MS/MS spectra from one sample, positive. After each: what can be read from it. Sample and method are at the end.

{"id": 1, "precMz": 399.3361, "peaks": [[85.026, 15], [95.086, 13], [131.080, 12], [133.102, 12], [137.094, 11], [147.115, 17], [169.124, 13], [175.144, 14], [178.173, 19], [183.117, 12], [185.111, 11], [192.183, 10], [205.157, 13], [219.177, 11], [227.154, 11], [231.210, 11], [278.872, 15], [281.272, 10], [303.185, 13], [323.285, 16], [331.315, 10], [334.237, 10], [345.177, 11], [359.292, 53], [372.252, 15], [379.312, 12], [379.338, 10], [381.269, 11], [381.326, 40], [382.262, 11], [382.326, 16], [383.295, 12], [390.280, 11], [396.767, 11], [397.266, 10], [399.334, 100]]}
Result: Precursor loses H2O to 381.326. Small ions: 169.124 C10H17O2+, 95.086 C7H11+. No confident formula. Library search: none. Observed at 8.3 min.

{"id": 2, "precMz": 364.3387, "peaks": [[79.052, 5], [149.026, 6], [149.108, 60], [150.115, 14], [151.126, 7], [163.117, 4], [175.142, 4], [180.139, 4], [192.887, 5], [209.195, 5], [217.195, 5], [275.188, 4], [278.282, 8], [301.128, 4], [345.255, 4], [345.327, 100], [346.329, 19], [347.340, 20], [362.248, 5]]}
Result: Tentative composition C23H43N2O+. The selected precursor is its M+1 isotope peak. Observed at 8.4 min.

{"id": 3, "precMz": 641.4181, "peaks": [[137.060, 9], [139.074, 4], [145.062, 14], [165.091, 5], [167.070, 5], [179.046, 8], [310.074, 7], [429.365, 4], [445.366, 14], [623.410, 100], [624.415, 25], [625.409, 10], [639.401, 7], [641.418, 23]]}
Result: Precursor loses H2O to 623.410. Ranked ion formulas (unconfirmed): C35H58N2NaO7+ (94% of fragment height); C30H61N2O12+ (93% of fragment height). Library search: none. Observed at 8.4 min.

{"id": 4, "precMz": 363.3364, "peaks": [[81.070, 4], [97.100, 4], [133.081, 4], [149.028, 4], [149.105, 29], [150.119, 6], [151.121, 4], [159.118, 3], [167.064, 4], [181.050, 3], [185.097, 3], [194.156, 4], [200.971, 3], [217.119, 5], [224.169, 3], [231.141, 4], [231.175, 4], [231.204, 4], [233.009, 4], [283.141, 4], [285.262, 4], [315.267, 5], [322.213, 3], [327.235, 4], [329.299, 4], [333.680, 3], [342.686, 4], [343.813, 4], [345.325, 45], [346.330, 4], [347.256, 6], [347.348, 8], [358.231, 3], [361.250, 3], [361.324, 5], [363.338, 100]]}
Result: Composition C23H43N2O+; not identified further. A better scan would help confirm this. Observed at 8.4 min.

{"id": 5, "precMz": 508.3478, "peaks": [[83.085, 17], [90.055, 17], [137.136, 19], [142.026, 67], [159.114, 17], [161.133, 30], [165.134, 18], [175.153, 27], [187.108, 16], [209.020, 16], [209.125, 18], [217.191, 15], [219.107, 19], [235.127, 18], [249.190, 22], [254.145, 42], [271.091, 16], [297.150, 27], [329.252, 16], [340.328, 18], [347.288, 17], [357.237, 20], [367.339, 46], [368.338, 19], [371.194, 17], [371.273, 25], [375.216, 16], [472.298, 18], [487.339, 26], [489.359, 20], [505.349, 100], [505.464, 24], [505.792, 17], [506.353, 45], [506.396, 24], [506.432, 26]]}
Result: Small ions: 90.055 C3H8NO2+, 83.085 C6H11+. No confident formula. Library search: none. Observed at 8.5 min.

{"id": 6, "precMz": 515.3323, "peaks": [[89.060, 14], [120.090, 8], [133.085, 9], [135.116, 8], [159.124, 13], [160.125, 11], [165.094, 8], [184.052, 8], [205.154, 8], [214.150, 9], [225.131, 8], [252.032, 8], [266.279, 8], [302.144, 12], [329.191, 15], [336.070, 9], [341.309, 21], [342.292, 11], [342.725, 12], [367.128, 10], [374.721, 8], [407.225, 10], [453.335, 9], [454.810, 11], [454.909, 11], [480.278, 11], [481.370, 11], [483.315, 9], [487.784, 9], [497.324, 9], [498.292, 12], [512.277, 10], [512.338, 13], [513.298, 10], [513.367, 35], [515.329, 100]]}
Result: Precursor loses H2O to 497.324. Small ions: 89.060 C4H9O2+. Often a marker: 89.060 (polyethylene glycol unit); isomers are possible. No confident formula. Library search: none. Observed at 8.8 min.

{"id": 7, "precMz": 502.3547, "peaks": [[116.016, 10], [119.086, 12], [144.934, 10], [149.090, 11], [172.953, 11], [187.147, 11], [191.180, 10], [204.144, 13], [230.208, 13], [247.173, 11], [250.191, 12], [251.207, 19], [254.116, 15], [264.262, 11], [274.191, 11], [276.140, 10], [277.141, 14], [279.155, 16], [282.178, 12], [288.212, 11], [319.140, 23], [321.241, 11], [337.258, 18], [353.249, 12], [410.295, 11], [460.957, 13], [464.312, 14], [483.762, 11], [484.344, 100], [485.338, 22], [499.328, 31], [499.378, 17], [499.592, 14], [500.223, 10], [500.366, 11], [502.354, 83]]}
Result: Tentative composition C30H48NO5+. Observed at 8.9 min.

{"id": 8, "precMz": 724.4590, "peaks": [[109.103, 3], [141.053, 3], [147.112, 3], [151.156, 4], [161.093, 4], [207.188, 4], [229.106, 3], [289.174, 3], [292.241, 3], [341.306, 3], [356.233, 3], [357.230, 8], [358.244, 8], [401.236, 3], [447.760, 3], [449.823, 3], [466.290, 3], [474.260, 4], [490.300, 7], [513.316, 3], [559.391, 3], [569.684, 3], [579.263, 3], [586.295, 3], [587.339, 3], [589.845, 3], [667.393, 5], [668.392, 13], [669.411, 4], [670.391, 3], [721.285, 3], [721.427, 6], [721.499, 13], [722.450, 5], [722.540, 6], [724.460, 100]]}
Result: Precursor loses C4H8 to 668.392. Small ions: 147.112 C6H15N2O2+, 109.103 C8H13+. No confident formula. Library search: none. Observed at 9.1 min.

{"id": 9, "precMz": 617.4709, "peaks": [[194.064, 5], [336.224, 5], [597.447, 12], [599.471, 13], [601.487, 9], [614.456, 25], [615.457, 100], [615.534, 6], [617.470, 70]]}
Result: Tentative composition C36H66NaO6+. A better scan would help confirm this. Observed at 10.5 min.

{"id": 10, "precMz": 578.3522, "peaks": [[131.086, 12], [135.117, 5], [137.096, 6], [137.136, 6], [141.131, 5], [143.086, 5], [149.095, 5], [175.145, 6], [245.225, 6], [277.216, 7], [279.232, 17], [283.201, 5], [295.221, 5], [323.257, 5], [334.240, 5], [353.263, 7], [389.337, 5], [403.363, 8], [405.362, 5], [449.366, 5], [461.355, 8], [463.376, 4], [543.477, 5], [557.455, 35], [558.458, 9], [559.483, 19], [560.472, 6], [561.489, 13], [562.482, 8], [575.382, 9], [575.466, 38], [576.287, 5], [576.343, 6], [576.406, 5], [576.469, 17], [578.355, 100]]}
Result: Small ions: 143.086 C11H11+, 131.086 C10H11+. No confident formula. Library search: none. Observed at 11.1 min.

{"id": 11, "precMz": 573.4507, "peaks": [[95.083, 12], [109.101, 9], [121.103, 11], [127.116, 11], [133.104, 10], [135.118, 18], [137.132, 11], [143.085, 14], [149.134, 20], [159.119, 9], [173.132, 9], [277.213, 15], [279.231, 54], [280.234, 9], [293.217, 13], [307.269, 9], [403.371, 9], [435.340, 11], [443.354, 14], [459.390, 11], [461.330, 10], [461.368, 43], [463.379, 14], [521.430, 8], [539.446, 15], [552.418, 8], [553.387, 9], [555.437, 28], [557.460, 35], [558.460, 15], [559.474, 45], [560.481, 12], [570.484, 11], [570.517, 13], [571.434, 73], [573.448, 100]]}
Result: Tentative composition C36H61O5+. The call may need more than this one scan. Observed at 11.2 min.

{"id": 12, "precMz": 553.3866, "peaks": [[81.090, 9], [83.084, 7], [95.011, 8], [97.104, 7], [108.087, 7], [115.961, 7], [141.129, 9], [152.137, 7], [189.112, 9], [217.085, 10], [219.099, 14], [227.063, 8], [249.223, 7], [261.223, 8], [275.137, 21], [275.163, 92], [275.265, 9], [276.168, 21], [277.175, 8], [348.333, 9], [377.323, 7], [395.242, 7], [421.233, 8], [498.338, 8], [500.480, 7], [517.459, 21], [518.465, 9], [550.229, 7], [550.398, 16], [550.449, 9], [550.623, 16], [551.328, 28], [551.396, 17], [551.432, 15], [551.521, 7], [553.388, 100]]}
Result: Small ions: 141.129 C9H17O+, 83.084 C6H11+. No confident formula. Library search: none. Observed at 11.4 min.

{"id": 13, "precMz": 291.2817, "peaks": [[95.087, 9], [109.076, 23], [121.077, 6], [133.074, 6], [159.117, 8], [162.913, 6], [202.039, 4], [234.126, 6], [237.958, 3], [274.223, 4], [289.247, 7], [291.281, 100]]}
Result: Small ions: 95.087 C7H11+. Ranked ion formulas (unconfirmed): C19H35N2+ (45% of fragment height). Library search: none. Observed at 11.6 min.

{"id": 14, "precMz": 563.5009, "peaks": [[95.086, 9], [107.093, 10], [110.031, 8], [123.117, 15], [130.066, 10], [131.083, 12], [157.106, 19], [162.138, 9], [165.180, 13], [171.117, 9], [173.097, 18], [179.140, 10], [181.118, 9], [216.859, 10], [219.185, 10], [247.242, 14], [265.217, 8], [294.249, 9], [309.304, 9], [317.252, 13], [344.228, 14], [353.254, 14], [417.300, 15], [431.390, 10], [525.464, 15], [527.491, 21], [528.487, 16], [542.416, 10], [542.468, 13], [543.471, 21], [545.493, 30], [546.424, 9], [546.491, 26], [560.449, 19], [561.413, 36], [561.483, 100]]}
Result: Precursor loses H2O to 545.493. Small ions: 130.066 C9H8N+, 95.086 C7H11+. No confident formula. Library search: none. Observed at 12.2 min.

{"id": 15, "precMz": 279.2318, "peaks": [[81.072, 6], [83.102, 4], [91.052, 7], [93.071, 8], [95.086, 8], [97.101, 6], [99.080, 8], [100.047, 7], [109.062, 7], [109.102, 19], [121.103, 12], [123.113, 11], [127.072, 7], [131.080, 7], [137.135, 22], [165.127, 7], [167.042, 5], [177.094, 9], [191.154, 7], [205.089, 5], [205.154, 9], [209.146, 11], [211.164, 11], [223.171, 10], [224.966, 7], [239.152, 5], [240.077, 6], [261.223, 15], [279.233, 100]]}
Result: Composition C18H31O2+; not identified further. Observed at 12.3 min.

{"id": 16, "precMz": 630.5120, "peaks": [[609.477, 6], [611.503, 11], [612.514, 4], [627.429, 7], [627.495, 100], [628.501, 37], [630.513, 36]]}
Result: Tentative composition C37H69NNaO5+. This ion alone may not settle the call. Much of the strong signal is not assigned to this ion. Observed at 13.0 min.

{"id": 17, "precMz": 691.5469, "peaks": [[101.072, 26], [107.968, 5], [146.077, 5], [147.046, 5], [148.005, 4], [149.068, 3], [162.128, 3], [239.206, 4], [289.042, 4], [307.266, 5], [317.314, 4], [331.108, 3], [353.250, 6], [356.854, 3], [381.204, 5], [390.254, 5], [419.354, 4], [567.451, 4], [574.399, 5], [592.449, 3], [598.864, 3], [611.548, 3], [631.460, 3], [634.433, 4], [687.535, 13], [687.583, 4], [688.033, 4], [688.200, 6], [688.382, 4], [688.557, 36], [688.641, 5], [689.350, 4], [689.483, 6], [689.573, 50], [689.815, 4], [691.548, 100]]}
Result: Small ions: 162.128 C11H16N+, 101.072 C4H9N2O+. No confident formula. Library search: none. Observed at 14.0 min.

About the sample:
Sample origin: Mus musculus
MS platform: maXis
Preparation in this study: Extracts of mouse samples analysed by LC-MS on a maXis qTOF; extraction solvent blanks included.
Genotype: Cd8a knockout
Model: STAM
Title: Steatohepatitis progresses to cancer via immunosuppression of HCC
